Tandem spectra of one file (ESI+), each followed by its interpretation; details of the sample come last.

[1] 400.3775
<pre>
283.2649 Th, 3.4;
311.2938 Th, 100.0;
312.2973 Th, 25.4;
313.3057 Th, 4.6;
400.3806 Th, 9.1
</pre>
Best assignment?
Tentative composition C24H50NO3+. Observed at 496 s.
Structure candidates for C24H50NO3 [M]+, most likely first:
- 2-hydroxyethyl-dimethyl-(2-octadecanoyloxyethyl)azanium, CCCCCCCCCCCCCCCCCC(=O)OCC[N+](C)(C)CCO 0.45
- none of these 0.55

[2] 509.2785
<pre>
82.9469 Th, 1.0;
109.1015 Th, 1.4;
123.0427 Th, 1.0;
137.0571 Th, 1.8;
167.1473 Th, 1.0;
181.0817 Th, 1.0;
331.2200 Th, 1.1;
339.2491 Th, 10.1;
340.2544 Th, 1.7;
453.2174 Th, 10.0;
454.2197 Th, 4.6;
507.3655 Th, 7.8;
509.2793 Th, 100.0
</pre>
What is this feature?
Losses from the precursor: C4H8 to 453.2174. Tentative composition C29H43NaO4P+. This ion alone may not settle the call. Observed at 492 s.

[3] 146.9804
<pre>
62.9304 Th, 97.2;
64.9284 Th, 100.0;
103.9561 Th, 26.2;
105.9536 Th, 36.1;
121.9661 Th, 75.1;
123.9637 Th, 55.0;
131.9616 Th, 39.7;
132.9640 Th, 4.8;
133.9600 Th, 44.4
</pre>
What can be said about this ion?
Reads as inorganic or metal-containing ion. Observed at 696 s.

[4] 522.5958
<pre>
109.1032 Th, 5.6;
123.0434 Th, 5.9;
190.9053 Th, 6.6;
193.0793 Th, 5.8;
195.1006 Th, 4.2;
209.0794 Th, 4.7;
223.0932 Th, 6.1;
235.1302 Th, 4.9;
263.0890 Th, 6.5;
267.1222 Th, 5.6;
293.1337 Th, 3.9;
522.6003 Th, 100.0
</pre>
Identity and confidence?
Tentative composition C36H76N+. A better scan would help confirm this. Observed at 642 s.

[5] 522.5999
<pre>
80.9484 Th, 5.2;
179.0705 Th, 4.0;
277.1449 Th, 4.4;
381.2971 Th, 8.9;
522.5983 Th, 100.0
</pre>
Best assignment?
Tentative composition C36H76N+. A better scan would help confirm this. Observed at 546 s.

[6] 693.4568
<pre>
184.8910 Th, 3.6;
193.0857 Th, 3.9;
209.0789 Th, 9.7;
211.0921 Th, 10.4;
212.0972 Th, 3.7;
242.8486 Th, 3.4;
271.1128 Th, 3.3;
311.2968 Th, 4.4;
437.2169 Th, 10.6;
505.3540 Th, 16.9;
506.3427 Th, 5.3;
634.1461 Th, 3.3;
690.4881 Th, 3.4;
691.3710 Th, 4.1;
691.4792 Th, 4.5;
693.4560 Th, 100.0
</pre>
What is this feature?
Tentative composition C37H66NaO10+. Observed at 572 s.

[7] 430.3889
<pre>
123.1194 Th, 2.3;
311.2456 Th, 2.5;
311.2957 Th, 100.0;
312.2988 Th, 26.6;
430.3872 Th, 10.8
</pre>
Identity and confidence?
Tentatively bis(2-hydroxyethyl)-methyl-(2-octadecanoyloxyethyl)azanium, CCCCCCCCCCCCCCCCCC(=O)OCC[N+](C)(CCO)CCO or a related isomer (C25H52NO4, [M]+). Observed at 482 s.
Structure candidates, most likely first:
- bis(2-hydroxyethyl)-methyl-(2-octadecanoyloxyethyl)azanium, CCCCCCCCCCCCCCCCCC(=O)OCC[N+](C)(CCO)CCO as [M]+ 0.62
- 2-(2-prop-2-enoxyethoxy)ethyl octadecanoate, C=CCOCCOCCOC(=O)CCCCCCCCCCCCCCCCC as [M+NH4]+ 0.04
- 2-[2-[2-(methylamino)ethoxy]ethoxy]ethyl octadecanoate, CCCCCCCCCCCCCCCCCC(=O)OCCOCCOCCNC as [M+H]+ 0.03
- none of these 0.31

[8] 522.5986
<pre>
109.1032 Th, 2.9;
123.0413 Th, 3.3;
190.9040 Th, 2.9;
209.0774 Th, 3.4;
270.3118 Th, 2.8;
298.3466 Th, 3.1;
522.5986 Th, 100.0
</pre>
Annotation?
Tentative composition C36H76N+. A better scan would help confirm this. Observed at 608 s.

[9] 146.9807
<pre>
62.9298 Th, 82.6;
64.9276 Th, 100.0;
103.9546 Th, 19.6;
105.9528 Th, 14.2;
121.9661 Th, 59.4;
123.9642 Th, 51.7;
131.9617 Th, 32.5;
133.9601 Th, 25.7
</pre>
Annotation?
Reads as inorganic or metal-containing ion. Observed at 647 s.

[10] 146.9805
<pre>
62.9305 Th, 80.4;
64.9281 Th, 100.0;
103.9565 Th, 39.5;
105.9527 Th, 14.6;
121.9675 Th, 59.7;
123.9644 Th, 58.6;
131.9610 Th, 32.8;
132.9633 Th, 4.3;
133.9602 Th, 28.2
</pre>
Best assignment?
Reads as inorganic or metal-containing ion. Observed at 613 s.

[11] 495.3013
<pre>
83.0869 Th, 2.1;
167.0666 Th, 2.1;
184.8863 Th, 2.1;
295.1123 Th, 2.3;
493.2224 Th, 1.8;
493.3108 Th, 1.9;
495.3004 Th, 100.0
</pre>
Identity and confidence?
Tentative composition C33H39N2O2+. A better scan would help confirm this. Observed at 588 s.

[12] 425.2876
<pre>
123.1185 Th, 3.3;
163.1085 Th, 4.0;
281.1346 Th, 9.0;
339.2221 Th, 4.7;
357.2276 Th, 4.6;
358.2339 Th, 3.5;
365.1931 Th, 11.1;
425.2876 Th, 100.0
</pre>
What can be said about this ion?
Tentative composition C22H42NaO6+. A better scan would help confirm this. Observed at 483 s.

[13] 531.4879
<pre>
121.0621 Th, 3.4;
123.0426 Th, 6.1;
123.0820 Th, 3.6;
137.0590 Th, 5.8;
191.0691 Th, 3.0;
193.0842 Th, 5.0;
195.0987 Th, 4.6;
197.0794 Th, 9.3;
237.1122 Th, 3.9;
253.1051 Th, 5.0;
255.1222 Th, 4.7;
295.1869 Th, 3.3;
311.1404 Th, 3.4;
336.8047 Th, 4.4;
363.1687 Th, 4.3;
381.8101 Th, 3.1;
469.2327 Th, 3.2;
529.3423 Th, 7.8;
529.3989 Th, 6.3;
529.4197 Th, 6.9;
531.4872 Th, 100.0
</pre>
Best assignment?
Ion formula C32H64N2NaO2+; adduct and structure open. This ion alone may not settle the call. Observed at 669 s.

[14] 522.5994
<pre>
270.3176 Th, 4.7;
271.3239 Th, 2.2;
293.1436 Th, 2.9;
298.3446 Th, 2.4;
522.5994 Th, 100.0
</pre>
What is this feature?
Tentative composition C36H76N+. A better scan would help confirm this. Observed at 578 s.

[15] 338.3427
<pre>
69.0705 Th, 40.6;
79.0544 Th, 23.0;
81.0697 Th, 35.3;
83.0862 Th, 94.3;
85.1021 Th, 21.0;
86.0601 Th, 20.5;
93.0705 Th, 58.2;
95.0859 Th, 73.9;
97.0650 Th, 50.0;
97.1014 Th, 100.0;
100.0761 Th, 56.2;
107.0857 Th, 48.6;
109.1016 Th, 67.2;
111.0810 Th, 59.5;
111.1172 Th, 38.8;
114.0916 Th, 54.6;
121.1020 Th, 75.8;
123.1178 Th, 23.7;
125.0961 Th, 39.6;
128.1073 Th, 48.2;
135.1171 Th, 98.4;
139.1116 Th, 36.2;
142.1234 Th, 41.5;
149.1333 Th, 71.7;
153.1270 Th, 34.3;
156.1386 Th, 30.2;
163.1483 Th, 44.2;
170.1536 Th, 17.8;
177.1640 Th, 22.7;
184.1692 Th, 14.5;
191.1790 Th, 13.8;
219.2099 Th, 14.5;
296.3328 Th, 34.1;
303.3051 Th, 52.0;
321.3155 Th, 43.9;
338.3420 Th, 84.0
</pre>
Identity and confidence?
Losses from the precursor: NH3 to 321.3155, H2O + NH3 to 303.3051, C2H2O to 296.3328. Assigned ions: 135.1171 C10H15+, 121.1020 C9H13+, 97.1014 C7H13+, 83.0862 C6H11+. Likely formula C22H43NO ([M+H]+, ion C22H44NO+). Observed at 583 s.

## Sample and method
Species: Homo sapiens
Mass spectrometer: maXis
Preparation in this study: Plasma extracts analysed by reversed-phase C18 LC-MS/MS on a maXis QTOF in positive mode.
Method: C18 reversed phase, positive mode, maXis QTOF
Material: blood plasma
Data set: ONR - Human-Plasma - QTOF
Keywords: human, plasma
Repository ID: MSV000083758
